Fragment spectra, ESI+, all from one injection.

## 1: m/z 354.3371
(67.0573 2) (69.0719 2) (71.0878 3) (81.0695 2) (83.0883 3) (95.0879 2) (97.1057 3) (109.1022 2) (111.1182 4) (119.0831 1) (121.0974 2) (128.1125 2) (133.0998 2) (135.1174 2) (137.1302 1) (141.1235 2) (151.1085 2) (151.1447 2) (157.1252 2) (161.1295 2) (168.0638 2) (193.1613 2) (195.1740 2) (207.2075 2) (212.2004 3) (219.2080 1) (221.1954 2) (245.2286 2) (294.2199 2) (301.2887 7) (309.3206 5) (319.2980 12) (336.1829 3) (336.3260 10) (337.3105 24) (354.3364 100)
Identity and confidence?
The ion is C22H44NO2+. This scan alone may not settle the call. Eluted at 149 s.
Fragment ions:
81.0695 = C6H9+
135.1174 = C10H15+
195.1740 = C13H23O+ (C9H21NO lost)
212.2004 = C13H26NO+ (C9H18O lost)
301.2887 = C22H37+ (2 H2O + NH3 lost)
319.2980 = C22H39O+ (H2O + NH3 lost)
336.3260 = C22H42NO+ (H2O lost)
337.3105 = C22H41O2+ (NH3 lost)
354.3364 = precursor

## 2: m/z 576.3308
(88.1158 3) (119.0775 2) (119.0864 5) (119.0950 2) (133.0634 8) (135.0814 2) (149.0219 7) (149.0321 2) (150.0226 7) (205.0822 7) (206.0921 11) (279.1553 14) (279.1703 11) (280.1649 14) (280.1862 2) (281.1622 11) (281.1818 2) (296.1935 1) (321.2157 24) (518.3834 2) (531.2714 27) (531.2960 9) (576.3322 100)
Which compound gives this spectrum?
Losses from the precursor: C2H7N to 531.2714. Low-mass fragments fit 119.0864 C9H11+. Eluted at 148 s.

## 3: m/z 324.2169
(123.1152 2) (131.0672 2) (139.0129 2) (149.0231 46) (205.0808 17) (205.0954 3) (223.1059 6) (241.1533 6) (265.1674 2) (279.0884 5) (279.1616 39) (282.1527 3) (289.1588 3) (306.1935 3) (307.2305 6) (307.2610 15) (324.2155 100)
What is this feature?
The ion is C18H30NO4+. This scan alone may not settle the call. Eluted at 84 s.

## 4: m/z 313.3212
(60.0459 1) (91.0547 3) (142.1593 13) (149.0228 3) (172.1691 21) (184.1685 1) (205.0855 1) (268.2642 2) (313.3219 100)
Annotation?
C19H41N2O+; most likely C19H40N2O as [M+H]+. No structure assigned. Likely class: Carboxylic acids and derivatives. Eluted at 72 s.
Fragment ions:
91.0547 = C7H7+
142.1593 = C9H20N+ (C10H21NO lost)
172.1691 = C10H22NO+ (C9H19N lost)
184.1685 = C11H22NO+ (C8H19N lost)
268.2642 = C17H34NO+ (C2H7N lost)
313.3219 = precursor

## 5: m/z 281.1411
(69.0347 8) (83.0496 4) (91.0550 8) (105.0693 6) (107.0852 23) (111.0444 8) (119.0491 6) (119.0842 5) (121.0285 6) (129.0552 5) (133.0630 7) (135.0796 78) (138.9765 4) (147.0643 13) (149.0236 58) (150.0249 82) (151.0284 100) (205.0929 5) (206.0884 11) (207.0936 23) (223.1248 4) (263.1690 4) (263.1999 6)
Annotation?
Low-mass fragments fit 107.0852 C8H11+, 105.0693 C8H9+, 91.0550 C7H7+. Eluted at 31 s.

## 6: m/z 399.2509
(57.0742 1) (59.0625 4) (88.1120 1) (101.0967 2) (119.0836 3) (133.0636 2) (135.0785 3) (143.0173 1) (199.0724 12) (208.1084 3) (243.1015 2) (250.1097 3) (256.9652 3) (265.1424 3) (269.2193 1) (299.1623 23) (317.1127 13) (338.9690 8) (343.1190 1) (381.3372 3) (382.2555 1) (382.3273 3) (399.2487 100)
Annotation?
[M+H]+ of C18H39O7P; best candidate, uncertain: Tri(butoxyethyl)phosphate, CCCCOCCOP(=O)(OCCOCCCC)OCCOCCCC. Eluted at 78 s.

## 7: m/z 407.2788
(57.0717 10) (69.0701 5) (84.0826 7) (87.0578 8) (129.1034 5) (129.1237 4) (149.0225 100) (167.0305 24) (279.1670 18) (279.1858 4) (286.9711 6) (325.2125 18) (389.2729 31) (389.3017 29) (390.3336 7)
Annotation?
Best ion formula, uncertain: C24H39O5+. Another ion of the same compound would help confirm this. Eluted at 123 s.

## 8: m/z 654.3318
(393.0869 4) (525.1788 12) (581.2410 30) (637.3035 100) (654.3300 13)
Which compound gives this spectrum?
[M+NH4]+ of C33H50O8P2; best candidate, uncertain: CC(C)(C)c1ccc(OP2(=O)OCC3(CO2)COP(=O)(Oc2ccc(C(C)(C)C)cc2C(C)(C)C)OC3)c(C(C)(C)C)c1. Eluted at 150 s.
Structure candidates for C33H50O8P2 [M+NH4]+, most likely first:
CC(C)(C)c1ccc(OP2(=O)OCC3(CO2)COP(=O)(Oc2ccc(C(C)(C)C)cc2C(C)(C)C)OC3)c(C(C)(C)C)c1 (63%)
none of these (37%)
Fragment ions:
393.0869 = C15H23O8P2+
525.1788 = C25H35O8P2+ (C8H19N lost)
581.2410 = C29H43O8P2+ (C4H11N lost)
637.3035 = C33H51O8P2+ (NH3 lost)
654.3300 = precursor

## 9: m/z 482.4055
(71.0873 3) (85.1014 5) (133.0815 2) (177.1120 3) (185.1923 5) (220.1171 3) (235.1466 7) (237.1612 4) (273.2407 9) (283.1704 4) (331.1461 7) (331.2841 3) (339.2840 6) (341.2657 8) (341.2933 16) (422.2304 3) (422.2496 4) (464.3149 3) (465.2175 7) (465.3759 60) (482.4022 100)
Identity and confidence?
Best ion formula, uncertain: C25H56NO7+. This spectrum alone may not be enough to confirm it. Eluted at 106 s.
Structure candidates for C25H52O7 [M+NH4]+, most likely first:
CCCCCCCCCCCCCOCCOCCOCCOCCOCCOCCO (16%)
CCCCCCCCCCCC(C)OCCOCCOCCOCCOCCOCCO (in silico) (3%)
none of these (81%)
Fragment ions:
85.1014 = C6H13+
220.1171 = C9H18NO5+
465.3759 = C25H53O7+ (NH3 lost)
482.4022 = precursor

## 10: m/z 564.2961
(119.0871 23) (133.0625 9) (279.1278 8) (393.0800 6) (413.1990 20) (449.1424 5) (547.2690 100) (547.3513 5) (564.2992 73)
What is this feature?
Losses from the precursor: NH3 to 547.2690. Eluted at 96 s.

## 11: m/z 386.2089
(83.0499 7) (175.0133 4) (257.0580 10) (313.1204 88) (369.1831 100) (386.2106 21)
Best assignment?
Best ion formula, uncertain: C19H33NO5P+. Eluted at 48 s.
Fragment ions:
83.0499 = C5H7O+
257.0580 = C11H14O5P+ (C8H19N lost)
313.1204 = C15H22O5P+ (C4H11N lost)
369.1831 = C19H30O5P+ (NH3 lost)
386.2106 = precursor

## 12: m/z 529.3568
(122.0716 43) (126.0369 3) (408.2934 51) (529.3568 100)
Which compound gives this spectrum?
C30H49N4O2S+; most likely C30H49N4O2S as [M]+. No structure assigned. Eluted at 118 s.
Structure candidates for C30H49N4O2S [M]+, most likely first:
CCCCCCCCC=CCCCCCCCC(=O)OCCc1sc[n+](Cc2cnc(C)nc2N)c1C (in silico) (14%)
none of these (86%)
Fragment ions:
122.0716 = C6H8N3+
126.0369 = C6H8NS+
408.2934 = C24H42NO2S+ (C6H7N3 lost)
529.3568 = precursor

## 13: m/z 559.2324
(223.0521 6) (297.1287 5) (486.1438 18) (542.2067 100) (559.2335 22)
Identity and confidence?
Losses from the precursor: NH3 to 542.2067. Candidate ion formulas, none certain: C25H39N2O10S+ (84% of fragment height); C28H36ClN4O6+ (83% of fragment height). Eluted at 94 s.

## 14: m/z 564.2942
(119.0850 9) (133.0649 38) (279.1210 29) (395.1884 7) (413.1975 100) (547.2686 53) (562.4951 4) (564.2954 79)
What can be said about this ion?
C33H42NO7+; most likely C33H38O7 as [M+NH4]+. No structure assigned. Eluted at 75 s.
Fragment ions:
119.0850 = C9H11+
133.0649 = C9H9O+
279.1210 = C15H19O5+
413.1975 = C24H29O6+ (C9H13NO lost)
547.2686 = C33H39O7+ (NH3 lost)
564.2954 = precursor

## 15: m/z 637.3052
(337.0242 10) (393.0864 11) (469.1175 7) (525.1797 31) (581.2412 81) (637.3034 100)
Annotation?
Best ion formula, uncertain: C33H51O8P2+. Another ion of the same compound would help confirm this. Eluted at 152 s.
Fragment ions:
393.0864 = C15H23O8P2+
469.1175 = C21H27O8P2+ (C12H24 lost)
525.1797 = C25H35O8P2+ (C8H16 lost)
581.2412 = C29H43O8P2+ (C4H8 lost)
637.3034 = precursor

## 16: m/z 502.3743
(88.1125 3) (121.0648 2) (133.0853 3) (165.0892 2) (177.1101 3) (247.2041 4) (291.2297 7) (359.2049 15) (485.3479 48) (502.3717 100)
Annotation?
C27H52NO7+; most likely C27H48O7 as [M+NH4]+. No structure assigned. Eluted at 95 s.
Structure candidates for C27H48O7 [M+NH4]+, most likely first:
CCCCCCC(C)(C)c1ccc(OCCOCCOCCOCCOCCOCCO)cc1 (13%)
CCCCCCCCCc1ccc(OCCOCCOCCOCCOCCOCCO)cc1 (12%)
none of these (75%)
Fragment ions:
121.0648 = C8H9O+
247.2041 = C17H27O+
359.2049 = C18H31O7+ (C9H21N lost)
485.3479 = C27H49O7+ (NH3 lost)
502.3717 = precursor

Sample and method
Method: positive mode QTOF lipidomics
Run type: pooled QC
Dataset: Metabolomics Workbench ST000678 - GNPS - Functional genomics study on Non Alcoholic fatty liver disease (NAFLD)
